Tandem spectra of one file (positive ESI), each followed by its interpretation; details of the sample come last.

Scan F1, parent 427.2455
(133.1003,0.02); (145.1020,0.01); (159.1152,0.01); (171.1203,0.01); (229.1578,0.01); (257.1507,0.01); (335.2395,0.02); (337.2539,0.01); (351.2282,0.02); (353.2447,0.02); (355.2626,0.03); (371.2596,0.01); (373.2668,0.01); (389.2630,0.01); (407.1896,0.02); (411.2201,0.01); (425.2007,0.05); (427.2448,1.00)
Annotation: The ion is C24H36NaO5+. Another ion of the same compound would help confirm this. Elutes at 4.7 min.

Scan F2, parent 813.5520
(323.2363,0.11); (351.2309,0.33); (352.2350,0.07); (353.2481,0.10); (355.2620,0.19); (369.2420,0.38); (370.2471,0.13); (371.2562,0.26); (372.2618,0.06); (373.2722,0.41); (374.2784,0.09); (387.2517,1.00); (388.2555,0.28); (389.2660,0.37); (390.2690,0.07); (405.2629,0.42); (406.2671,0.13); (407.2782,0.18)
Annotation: Ion formula probably C48H77O10+. This scan alone may not settle the call. Elutes at 4.7 min.
Peak assignments: 407.2782 C24H39O5+; 405.2629 C24H37O5+; 389.2660 C24H37O4+; 387.2517 C24H35O4+; 373.2722 C24H37O3+; 371.2562 C24H35O3+; 355.2620 C24H35O2+; 353.2481 C17H37O7+; 351.2309 C24H31O2+; 323.2363 C23H31O+

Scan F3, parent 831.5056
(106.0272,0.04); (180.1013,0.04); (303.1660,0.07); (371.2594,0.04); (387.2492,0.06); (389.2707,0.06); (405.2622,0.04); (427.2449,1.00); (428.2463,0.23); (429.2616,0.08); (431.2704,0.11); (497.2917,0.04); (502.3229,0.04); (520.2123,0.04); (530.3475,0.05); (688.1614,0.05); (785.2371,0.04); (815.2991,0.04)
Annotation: Ion formula probably C48H72NaO10+. Another ion of the same compound would help confirm this. Elutes at 4.7 min.
Peak assignments: 429.2616 C26H37O5+; 405.2622 C24H37O5+

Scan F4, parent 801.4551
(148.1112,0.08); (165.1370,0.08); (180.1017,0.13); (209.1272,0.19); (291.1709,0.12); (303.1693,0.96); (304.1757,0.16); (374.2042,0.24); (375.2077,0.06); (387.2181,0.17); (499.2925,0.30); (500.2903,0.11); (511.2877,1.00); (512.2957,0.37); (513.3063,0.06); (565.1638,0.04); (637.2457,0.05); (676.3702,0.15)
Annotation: By mass alone: 165.1370 C10H17N2+, 148.1112 C10H14N+. Elutes at 4.7 min.

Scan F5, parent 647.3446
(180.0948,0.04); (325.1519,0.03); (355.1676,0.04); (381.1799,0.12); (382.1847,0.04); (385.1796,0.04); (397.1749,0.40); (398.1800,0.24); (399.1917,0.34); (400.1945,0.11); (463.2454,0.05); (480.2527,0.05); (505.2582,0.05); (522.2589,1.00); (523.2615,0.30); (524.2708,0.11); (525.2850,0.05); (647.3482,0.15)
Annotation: Ion formula probably C36H47N4O7+. Elutes at 4.8 min.
Peak assignments: 525.2850 C32H37N4O3+ (loss of C4H10O4); 463.2454 C29H35O5+ (loss of C7H12N4O2); 399.1917 C27H27O3+; 355.1676 C25H23O2+

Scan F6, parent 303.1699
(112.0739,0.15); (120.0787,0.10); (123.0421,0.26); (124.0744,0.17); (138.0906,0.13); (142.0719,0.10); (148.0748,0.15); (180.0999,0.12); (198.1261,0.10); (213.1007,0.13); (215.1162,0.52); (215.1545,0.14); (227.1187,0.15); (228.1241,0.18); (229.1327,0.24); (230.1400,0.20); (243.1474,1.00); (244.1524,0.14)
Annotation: [M+H]+ of C17H22N2O3; a weak lead is CCC1=C(C)C(=O)NC1=Cc1[nH]c(C)c(CCC(=O)O)c1C or something close to it. Class: Tetrapyrroles and derivatives. Elutes at 4.8 min.
Candidates for C17H22N2O3 [M+H]+, with the chance of each: CCC1=C(C)C(=O)NC1=Cc1[nH]c(C)c(CCC(=O)O)c1C (20%); CCC1=C(CC)C(=Cc2[nH]cc(CCC(=O)O)c2C)NC1=O (4%); CCC1=C(C)C(=O)NC1=Cc1cc(C)c(CCCC(=O)O)[nH]1 (3%); none of these (73%)
Peak assignments: 243.1474 C15H19N2O+ (loss of C2H4O2); 229.1327 C14H17N2O+ (loss of C3H6O2); 215.1162 C13H15N2O+ (loss of C4H8O2); 213.1007 C13H13N2O+ (loss of C4H10O2); 198.1261 C14H16N+ (loss of C3H7NO3); 180.0999 C10H14NO2+ (loss of C7H9NO); 148.0748 C9H10NO+ (loss of C8H13NO2); 138.0906 C8H12NO+ (loss of C9H11NO2); 124.0744 C7H10NO+ (loss of C10H13NO2); 123.0421 C7H7O2+ (loss of C10H16N2O); 120.0787 C8H10N+ (loss of C9H13NO3); 112.0739 C6H10NO+ (loss of C11H13NO2)

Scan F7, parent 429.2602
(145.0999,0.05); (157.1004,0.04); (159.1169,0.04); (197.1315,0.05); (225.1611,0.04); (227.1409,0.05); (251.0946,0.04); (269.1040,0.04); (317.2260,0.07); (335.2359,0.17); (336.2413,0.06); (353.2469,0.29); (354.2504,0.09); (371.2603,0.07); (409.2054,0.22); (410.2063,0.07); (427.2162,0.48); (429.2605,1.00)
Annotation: The ion is C24H38NaO5+. Elutes at 4.9 min.

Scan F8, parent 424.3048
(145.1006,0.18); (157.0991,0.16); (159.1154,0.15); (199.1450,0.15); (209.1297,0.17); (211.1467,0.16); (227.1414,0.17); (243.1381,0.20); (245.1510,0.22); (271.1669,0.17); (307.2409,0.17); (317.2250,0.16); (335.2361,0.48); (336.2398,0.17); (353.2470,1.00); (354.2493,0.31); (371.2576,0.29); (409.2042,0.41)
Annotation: Tentatively 7-Ketodeoxycholic acid, CC(CCC(=O)O)C1CCC2C3C(=O)CC4CC(O)CCC4(C)C3CC(O)C12C (C24H38O5, [M+NH4]+). Class: Steroids and steroid derivatives. Elutes at 4.9 min.
Candidates for C24H38O5 [M+NH4]+, with the chance of each: 7-Ketodeoxycholic acid, CC(CCC(=O)O)C1CCC2C3C(=O)CC4CC(O)CCC4(C)C3CC(O)C12C (63%); none of these (37%)
Peak assignments: 371.2576 C24H35O3+ (loss of 2 H2O + NH3); 353.2470 C24H33O2+ (loss of H9NO3); 335.2361 C24H31O+ (loss of H11NO4); 307.2409 C23H31+ (loss of CH11NO5); 227.1414 C16H19O+ (loss of C8H23NO4); 211.1467 C16H19+; 209.1297 C16H17+; 199.1450 C15H19+; 159.1154 C12H15+; 157.0991 C12H13+; 145.1006 C11H13+

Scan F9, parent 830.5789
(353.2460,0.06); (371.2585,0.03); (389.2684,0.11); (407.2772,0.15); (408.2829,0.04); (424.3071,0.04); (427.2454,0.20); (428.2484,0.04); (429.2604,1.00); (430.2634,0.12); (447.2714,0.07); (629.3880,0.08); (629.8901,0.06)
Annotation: Ion formula probably C48H80NO10+. Another ion of the same compound would help confirm this. Elutes at 4.9 min.
Peak assignments: 447.2714 C26H39O6+; 429.2604 C26H37O5+; 427.2454 C26H35O5+; 407.2772 C24H39O5+; 353.2460 C24H33O2+

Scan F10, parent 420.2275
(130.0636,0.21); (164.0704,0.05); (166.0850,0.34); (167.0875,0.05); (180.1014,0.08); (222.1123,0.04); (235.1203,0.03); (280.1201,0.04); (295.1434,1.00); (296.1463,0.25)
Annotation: Ion formula probably C25H30N3O3+. Elutes at 5.0 min.
Peak assignments: 222.1123 C12H16NO3+ (loss of C13H14N2); 180.1014 C10H14NO2+; 166.0850 C9H12NO2+; 164.0704 C9H10NO2+; 130.0636 C9H8N+

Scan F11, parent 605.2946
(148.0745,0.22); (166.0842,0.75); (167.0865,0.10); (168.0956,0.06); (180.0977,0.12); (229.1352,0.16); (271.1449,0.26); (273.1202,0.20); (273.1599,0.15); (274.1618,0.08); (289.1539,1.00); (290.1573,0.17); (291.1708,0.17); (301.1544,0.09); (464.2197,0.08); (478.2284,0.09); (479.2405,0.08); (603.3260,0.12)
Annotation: Ion C33H41N4O7+, likely [M+H]+ of C33H40N4O7; structure open. Elutes at 5.0 min.
Peak assignments: 478.2284 C27H32N3O5+ (loss of C6H9NO2); 464.2197 C31H30NO3+ (loss of C2H11N3O4); 291.1708 C21H23O+; 274.1618 C13H24NO5+; 273.1599 C21H21+; 273.1202 C15H17N2O3+; 271.1449 C21H19+; 168.0956 C4H14N3O4+; 166.0842 C9H12NO2+; 148.0745 C9H10NO+

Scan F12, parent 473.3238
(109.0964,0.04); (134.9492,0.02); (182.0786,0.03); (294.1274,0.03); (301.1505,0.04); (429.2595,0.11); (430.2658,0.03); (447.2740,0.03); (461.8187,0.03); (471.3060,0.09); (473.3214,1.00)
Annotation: Ion formula probably C29H45O5+. Another ion of the same compound would help confirm this. Elutes at 5.0 min.

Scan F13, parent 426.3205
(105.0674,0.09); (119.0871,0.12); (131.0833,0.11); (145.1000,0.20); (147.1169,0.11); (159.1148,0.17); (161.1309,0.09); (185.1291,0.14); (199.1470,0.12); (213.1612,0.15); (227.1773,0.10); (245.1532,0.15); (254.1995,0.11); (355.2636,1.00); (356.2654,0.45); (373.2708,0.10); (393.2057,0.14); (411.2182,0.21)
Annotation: The ion is C24H44NO5+. Elutes at 5.3 min.

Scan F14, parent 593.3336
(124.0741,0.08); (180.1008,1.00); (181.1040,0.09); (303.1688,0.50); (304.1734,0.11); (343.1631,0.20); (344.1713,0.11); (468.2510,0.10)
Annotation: Tentatively Urobilinogen, CCC1=C(C)C(Cc2[nH]c(Cc3[nH]c(CC4NC(=O)C(C)=C4CC)c(C)c3CCC(=O)O)c(CCC(=O)O)c2C)NC1=O (C33H44N4O6, [M+H]+). Elutes at 5.3 min.
Candidates for C33H44N4O6 [M+H]+, with the chance of each: Urobilinogen, CCC1=C(C)C(Cc2[nH]c(Cc3[nH]c(CC4NC(=O)C(C)=C4CC)c(C)c3CCC(=O)O)c(CCC(=O)O)c2C)NC1=O (65%); CCC1=C(C)C(Cc2[nH]c(Cc3[nH]c(CC4NC(=O)C(CC)=C4C)c(C)c3CCC(=O)O)c(CCC(=O)O)c2C)NC1=O (6%); none of these (29%)
Peak assignments: 468.2510 C31H34NO3+ (loss of C2H11N3O3); 344.1713 C22H22N3O+; 303.1688 C17H23N2O3+; 180.1008 C10H14NO2+; 124.0741 C7H10NO+

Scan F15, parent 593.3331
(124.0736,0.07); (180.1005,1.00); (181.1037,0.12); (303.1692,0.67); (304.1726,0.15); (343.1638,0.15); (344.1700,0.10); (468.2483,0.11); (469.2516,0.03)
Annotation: Tentatively Urobilinogen, CCC1=C(C)C(Cc2[nH]c(Cc3[nH]c(CC4NC(=O)C(C)=C4CC)c(C)c3CCC(=O)O)c(CCC(=O)O)c2C)NC1=O (C33H44N4O6, [M+H]+). Elutes at 5.3 min.
Candidates for C33H44N4O6 [M+H]+, with the chance of each: Urobilinogen, CCC1=C(C)C(Cc2[nH]c(Cc3[nH]c(CC4NC(=O)C(C)=C4CC)c(C)c3CCC(=O)O)c(CCC(=O)O)c2C)NC1=O (65%); CCC1=C(C)C(Cc2[nH]c(Cc3[nH]c(CC4NC(=O)C(CC)=C4C)c(C)c3CCC(=O)O)c(CCC(=O)O)c2C)NC1=O (6%); none of these (29%)
Peak assignments: 180.1005 C10H14NO2+; 124.0736 C7H10NO+

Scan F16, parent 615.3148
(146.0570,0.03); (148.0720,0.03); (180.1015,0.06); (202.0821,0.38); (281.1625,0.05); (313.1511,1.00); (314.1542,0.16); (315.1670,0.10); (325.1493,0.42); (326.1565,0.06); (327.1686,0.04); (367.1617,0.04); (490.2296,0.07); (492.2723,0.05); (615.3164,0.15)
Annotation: Tentatively Urobilinogen, CCC1=C(C)C(Cc2[nH]c(Cc3[nH]c(CC4NC(=O)C(C)=C4CC)c(C)c3CCC(=O)O)c(CCC(=O)O)c2C)NC1=O (C33H44N4O6, [M+Na]+). Class: Tetrapyrroles and derivatives. Elutes at 5.3 min.
Candidates for C33H44N4O6 [M+Na]+, with the chance of each: Urobilinogen, CCC1=C(C)C(Cc2[nH]c(Cc3[nH]c(CC4NC(=O)C(C)=C4CC)c(C)c3CCC(=O)O)c(CCC(=O)O)c2C)NC1=O (56%); CCC1=C(C)C(Cc2[nH]c(Cc3[nH]c(CC4NC(=O)C(CC)=C4C)c(C)c3CCC(=O)O)c(CCC(=O)O)c2C)NC1=O (16%); none of these (28%)
Peak assignments: 615.3164 precursor; 492.2723 C30H38NO5+ (loss of C3H6N3NaO); 180.1015 C10H14NO2+

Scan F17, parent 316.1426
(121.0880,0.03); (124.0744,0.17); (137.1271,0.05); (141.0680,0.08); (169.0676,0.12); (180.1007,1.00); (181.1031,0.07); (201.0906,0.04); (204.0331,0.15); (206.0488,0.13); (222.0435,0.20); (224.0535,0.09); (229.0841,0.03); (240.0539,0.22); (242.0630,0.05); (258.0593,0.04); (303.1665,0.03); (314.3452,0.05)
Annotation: Reads as calcium adduct ion (CaC13H26NO5+). Elutes at 5.3 min.

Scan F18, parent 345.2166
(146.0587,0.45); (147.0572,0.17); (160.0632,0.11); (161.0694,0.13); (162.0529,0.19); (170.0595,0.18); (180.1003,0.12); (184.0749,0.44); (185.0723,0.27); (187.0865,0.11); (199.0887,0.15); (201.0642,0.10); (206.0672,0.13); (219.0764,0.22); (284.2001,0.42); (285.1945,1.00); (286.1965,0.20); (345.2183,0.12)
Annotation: Ranked ion formulas (unconfirmed): C20H29N2O3+, score 0.88. Top candidate: [M+H]+ of C20H28N2O3. If C20H29N2O3+: main product ions: 285.1945 C18H25N2O+, 284.2001 C19H26NO+, 219.0764 C11H11N2O3+, 201.0642 C11H9N2O2+, 187.0865 C11H11N2O+, 184.0749 C12H10NO+, 180.1003 C10H14NO2+, 170.0595 C11H8NO+, 162.0529 C9H8NO2+, 161.0694 C9H9N2O+, 146.0587 C9H8NO+. Precursor loses C2H4O2 to 285.1945. Elutes at 5.4 min.

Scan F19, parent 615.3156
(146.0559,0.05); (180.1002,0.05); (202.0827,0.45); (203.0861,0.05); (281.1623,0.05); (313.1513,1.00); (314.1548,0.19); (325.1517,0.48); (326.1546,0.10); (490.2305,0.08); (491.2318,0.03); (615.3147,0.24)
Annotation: Likely Urobilinogen, CCC1=C(C)C(Cc2[nH]c(Cc3[nH]c(CC4NC(=O)C(C)=C4CC)c(C)c3CCC(=O)O)c(CCC(=O)O)c2C)NC1=O (C33H44N4O6, [M+Na]+). Elutes at 5.4 min.
Candidates for C33H44N4O6 [M+Na]+, with the chance of each: Urobilinogen, CCC1=C(C)C(Cc2[nH]c(Cc3[nH]c(CC4NC(=O)C(C)=C4CC)c(C)c3CCC(=O)O)c(CCC(=O)O)c2C)NC1=O (72%); CCC1=C(C)C(Cc2[nH]c(Cc3[nH]c(CC4NC(=O)C(CC)=C4C)c(C)c3CCC(=O)O)c(CCC(=O)O)c2C)NC1=O (8%); none of these (20%)
Peak assignments: 615.3147 precursor; 180.1002 C10H14NO2+

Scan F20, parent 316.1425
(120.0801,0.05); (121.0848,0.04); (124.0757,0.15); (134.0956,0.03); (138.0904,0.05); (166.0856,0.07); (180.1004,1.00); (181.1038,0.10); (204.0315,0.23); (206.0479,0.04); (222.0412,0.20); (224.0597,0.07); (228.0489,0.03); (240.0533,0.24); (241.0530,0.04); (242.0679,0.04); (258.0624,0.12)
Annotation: Reads as calcium adduct ion (CaC13H26NO5+). Elutes at 5.4 min.

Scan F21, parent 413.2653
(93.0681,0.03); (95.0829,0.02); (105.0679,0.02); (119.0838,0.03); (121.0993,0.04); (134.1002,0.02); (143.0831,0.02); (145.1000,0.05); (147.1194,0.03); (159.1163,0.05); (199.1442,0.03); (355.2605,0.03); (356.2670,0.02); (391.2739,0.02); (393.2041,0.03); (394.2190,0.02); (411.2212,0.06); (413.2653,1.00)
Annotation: The ion is C24H38NaO4+. Class: Steroids and steroid derivatives. Elutes at 5.5 min.
Candidates for C24H38O4 [M+Na]+, with the chance of each: CC(CCC(=O)O)C1CCC2C3CC(=O)C4CC(O)CCC4(C)C3CCC12C (4%); 3beta,12alpha-Dihydroxychol-5-en-24-oic Acid, CC(CCC(=O)O)C1CCC2C3CC=C4CC(O)CCC4(C)C3CC(O)C12C (3%); Apocholic acid, CC(CCC(=O)O)C1CCC2=C3CCC4CC(O)CCC4(C)C3CC(O)C21C (3%); none of these (90%)
Peak assignments: 413.2653 precursor; 159.1163 C12H15+; 145.1000 C11H13+; 121.0993 C9H13+; 119.0838 C9H11+

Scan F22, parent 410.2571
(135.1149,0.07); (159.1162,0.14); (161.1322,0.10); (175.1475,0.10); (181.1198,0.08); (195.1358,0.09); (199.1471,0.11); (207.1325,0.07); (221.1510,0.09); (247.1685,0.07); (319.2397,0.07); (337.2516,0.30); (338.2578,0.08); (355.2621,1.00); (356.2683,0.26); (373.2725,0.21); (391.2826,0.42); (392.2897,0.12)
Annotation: By mass alone: 159.1162 C12H15+. Elutes at 5.5 min.

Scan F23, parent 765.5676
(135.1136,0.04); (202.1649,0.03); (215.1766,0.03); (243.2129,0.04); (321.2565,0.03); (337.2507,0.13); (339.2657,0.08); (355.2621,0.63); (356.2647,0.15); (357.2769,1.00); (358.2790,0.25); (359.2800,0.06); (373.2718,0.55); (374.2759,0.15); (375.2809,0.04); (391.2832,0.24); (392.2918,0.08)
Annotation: Ion formula probably C48H77O7+. Elutes at 5.6 min.
Peak assignments: 391.2832 C24H39O4+; 373.2718 C24H37O3+; 357.2769 C24H37O2+; 355.2621 C24H35O2+; 339.2657 C24H35O+; 337.2507 C24H33O+

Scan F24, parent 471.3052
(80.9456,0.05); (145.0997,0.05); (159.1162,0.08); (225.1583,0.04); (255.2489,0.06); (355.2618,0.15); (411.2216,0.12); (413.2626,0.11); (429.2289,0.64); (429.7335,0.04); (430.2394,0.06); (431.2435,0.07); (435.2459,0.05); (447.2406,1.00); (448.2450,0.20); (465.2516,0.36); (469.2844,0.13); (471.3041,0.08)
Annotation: By mass alone: 159.1162 C12H15+, 145.0997 C11H13+. Elutes at 5.6 min.

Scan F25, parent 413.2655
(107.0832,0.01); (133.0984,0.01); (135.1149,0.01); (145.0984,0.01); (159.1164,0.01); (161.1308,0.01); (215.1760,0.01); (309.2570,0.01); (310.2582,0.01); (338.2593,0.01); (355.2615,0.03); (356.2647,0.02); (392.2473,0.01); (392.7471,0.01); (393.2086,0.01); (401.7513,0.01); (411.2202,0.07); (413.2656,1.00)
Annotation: Ion C24H38NaO4+, likely [M+Na]+ of C24H38O4; structure open. Elutes at 5.7 min.
Candidates for C24H38O4 [M+Na]+, with the chance of each: Apocholic acid, CC(CCC(=O)O)C1CCC2=C3CCC4CC(O)CCC4(C)C3CC(O)C21C (10%); 3beta,12alpha-Dihydroxychol-5-en-24-oic Acid, CC(CCC(=O)O)C1CCC2C3CC=C4CC(O)CCC4(C)C3CC(O)C12C (4%); 3beta,6beta-Dihydroxychol-4-en-24-oic Acid, CC(CCC(=O)O)C1CCC2C3CC(O)C4=CC(O)CCC4(C)C3CCC12C (4%); 7beta-Hydroxy-12-oxo-5beta-cholan-24-oic Acid, CC(CCC(=O)O)C1CCC2C3C(O)CC4CCCCC4(C)C3CC(=O)C12C (3%); none of these (79%)
Peak assignments: 413.2656 precursor; 355.2615 C24H35O2+ (loss of H3NaO2); 309.2570 C23H33+ (loss of CH5NaO4); 161.1308 C12H17+; 159.1164 C12H15+; 135.1149 C10H15+

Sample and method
Source: Homo sapiens
Instrument: maXis
Study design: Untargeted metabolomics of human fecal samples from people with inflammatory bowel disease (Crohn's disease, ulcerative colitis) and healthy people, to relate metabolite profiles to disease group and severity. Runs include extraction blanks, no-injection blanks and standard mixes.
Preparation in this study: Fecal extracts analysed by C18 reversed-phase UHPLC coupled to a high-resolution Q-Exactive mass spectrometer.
Clinical group: ulcerative colitis
Material: feces
Data set: IBD Severity Part 2 Human Samples
